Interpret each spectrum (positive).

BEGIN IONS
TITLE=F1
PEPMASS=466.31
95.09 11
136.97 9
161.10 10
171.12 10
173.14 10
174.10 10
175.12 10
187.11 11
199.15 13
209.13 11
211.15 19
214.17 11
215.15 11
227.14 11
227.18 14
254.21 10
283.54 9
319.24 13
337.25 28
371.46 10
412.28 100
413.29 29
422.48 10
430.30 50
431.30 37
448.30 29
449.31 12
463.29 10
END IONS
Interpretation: The ion is C26H44NO6+. A better scan would help confirm this. (p = 0.93). RT 2.9 min.

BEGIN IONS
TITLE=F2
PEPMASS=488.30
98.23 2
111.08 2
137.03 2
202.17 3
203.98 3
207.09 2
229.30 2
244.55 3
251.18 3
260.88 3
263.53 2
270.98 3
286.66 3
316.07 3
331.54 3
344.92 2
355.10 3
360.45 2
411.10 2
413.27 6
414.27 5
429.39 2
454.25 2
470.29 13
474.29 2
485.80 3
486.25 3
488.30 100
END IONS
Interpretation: Best ion formula, uncertain: C26H43NNaO6+. A better scan would help confirm this. RT 3.0 min.

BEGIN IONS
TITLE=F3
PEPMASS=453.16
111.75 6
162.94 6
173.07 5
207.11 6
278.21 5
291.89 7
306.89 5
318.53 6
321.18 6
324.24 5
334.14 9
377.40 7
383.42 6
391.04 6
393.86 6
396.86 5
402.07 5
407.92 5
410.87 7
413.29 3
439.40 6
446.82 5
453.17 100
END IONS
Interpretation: Best ion formula, uncertain: C22H31KNaO6+. This ion alone may not settle the call. RT 3.7 min.

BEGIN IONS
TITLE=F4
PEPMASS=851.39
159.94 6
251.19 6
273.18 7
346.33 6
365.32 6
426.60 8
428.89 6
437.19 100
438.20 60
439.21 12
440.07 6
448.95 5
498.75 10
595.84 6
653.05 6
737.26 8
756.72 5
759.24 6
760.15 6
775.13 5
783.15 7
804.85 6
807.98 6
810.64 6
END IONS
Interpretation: Best ion formula, uncertain: C48H60NaO12+. A better scan would help confirm this. (p = 0.72). RT 3.7 min.

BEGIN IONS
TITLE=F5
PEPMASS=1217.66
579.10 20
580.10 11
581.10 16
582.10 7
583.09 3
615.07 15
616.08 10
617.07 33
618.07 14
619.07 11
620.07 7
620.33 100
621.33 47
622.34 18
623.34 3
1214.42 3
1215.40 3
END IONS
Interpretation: Best ion formula, uncertain: C66H94N6NaO14+. This ion alone may not settle the call. RT 5.4 min.

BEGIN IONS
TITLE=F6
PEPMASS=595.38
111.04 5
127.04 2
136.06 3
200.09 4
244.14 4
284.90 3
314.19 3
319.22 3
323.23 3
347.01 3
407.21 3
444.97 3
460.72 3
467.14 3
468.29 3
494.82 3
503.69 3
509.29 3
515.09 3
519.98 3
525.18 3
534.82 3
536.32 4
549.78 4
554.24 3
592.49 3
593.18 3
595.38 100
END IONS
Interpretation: Best ion formula, uncertain: C31H56NaO9+. This ion alone may not settle the call. RT 6.2 min.

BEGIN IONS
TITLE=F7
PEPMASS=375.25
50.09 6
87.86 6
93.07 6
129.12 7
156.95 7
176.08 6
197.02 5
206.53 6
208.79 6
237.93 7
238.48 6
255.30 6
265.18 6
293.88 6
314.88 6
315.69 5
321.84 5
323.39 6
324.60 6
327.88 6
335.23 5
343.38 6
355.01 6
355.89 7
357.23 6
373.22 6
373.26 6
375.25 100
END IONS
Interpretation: Best ion formula, uncertain: C21H36NaO4+. This ion alone may not settle the call. RT 6.4 min.

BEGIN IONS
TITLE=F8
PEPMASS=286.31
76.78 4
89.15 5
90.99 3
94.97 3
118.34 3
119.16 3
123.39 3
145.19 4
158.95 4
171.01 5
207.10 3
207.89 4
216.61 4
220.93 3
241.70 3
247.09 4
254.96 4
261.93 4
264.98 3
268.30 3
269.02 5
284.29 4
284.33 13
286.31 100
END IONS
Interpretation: The ion is C18H40NO+. A better scan would help confirm this. RT 7.2 min.

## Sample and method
Organism: Cyanobacteria
MS platform: maXis
Preparation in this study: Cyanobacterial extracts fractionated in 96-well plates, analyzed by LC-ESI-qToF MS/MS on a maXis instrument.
Sample metadata: method: LC-ESI-qToF MS/MS, maXis
Title: Cyanobacteria
